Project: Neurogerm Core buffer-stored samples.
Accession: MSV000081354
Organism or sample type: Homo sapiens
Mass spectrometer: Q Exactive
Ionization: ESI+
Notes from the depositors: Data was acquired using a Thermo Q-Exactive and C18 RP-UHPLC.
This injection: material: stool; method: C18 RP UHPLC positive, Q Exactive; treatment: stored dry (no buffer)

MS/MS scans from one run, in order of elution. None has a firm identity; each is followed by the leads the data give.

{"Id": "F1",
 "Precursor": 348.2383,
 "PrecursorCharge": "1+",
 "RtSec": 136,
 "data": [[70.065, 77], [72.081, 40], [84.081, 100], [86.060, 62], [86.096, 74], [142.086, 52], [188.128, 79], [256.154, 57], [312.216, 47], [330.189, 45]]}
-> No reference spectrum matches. Ranked ion formulas (unconfirmed): C17H34NO6+ (score 0.81, explains 77%). Top candidate: [M+H]+ of C17H33NO6. Under C17H34NO6+: fragment formulas: 312.216 C17H30NO4+, 188.128 C9H18NO3+, 142.086 C7H12NO2+, 86.096 C5H12N+, 86.060 C4H8NO+, 84.081 C5H10N+, 72.081 C4H10N+, 70.065 C4H8N+.

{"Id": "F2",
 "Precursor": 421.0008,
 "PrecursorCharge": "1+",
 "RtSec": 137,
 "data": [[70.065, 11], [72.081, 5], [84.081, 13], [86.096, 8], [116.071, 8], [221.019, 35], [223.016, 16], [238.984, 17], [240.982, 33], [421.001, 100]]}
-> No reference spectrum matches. No formula scored well. By mass alone: 116.071 C5H10NO2+, 86.096 C5H12N+, 84.081 C5H10N+, 72.081 C4H10N+, 70.065 C4H8N+. Often a marker: 86.096 (leucine or isoleucine immonium), 84.081 (lysine or pipecolate immonium), 70.065 (proline immonium); isomers are possible.

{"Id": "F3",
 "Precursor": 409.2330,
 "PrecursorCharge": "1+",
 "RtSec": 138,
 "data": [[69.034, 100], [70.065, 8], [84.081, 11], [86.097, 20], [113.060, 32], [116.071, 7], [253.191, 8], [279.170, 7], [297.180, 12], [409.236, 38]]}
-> Ion formula probably C21H33N2O6+.
Peak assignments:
m/z 69.034 C4H5O+
m/z 70.065 C4H8N+
m/z 84.081 C5H10N+
m/z 86.097 C5H12N+
m/z 113.060 C6H9O2+
m/z 116.071 C5H10NO2+
m/z 253.191 C14H25N2O2+
m/z 279.170 C15H23N2O3+
m/z 297.180 C15H25N2O4+
m/z 409.236 C21H33N2O6+ precursor

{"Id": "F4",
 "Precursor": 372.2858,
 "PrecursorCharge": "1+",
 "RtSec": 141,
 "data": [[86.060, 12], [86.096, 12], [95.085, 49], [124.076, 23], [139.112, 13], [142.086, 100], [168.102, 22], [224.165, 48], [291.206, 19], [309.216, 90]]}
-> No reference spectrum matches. Ranked ion formulas (unconfirmed): C19H38N3O4+ (score 0.40, explains 94%). By mass alone: 142.086 C7H12NO2+, 139.112 C9H15O+, 124.076 C7H10NO+, 95.085 C7H11+, 86.096 C5H12N+, 86.060 C4H8NO+.

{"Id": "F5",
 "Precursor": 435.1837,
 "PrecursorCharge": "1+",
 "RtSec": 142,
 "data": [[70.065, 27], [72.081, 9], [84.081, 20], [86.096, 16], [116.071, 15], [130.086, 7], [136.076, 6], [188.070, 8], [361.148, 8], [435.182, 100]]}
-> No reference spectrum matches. No formula scored well. By mass alone: 136.076 C8H10NO+, 130.086 C6H12NO2+, 116.071 C5H10NO2+, 86.096 C5H12N+, 84.081 C5H10N+, 72.081 C4H10N+, 70.065 C4H8N+. Often a marker: 136.076 (tyrosine immonium), 86.096 (leucine or isoleucine immonium), 84.081 (lysine or pipecolate immonium); isomers are possible.

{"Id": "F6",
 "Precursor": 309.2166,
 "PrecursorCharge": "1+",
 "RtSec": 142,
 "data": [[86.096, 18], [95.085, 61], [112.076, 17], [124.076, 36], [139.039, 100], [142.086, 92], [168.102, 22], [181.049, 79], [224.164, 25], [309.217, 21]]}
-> Ion formula probably C17H29N2O3+.
Peak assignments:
m/z 86.096 C5H12N+
m/z 95.085 C7H11+
m/z 112.076 C6H10NO+
m/z 124.076 C7H10NO+
m/z 139.039 C7H7O3+
m/z 142.086 C7H12NO2+
m/z 168.102 C9H14NO2+
m/z 224.164 C13H22NO2+ loss of C4H7NO
m/z 309.217 C17H29N2O3+ precursor

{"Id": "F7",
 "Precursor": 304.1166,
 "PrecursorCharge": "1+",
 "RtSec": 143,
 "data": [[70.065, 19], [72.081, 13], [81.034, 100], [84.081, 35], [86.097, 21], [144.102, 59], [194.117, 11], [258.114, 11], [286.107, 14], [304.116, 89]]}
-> Ion formula probably C16H18NO5+.
Peak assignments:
m/z 70.065 C4H8N+
m/z 72.081 C4H10N+
m/z 81.034 C5H5O+
m/z 84.081 C5H10N+
m/z 86.097 C5H12N+
m/z 286.107 C16H16NO4+ loss of H2O
m/z 304.116 C16H18NO5+ precursor

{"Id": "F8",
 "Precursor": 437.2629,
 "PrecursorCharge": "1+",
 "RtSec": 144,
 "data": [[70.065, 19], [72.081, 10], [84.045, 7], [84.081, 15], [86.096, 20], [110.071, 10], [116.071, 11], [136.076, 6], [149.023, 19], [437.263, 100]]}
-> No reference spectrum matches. Ranked ion formulas (unconfirmed): C23H37N2O6+ (score 0.12, explains 91%). By mass alone: 136.076 C8H10NO+, 116.071 C5H10NO2+, 110.071 C5H8N3+, 86.096 C5H12N+, 84.081 C5H10N+, 84.045 C4H6NO+, 72.081 C4H10N+, 70.065 C4H8N+. Often a marker: 136.076 (tyrosine immonium), 110.071 (histidine immonium), 86.096 (leucine or isoleucine immonium); isomers are possible.
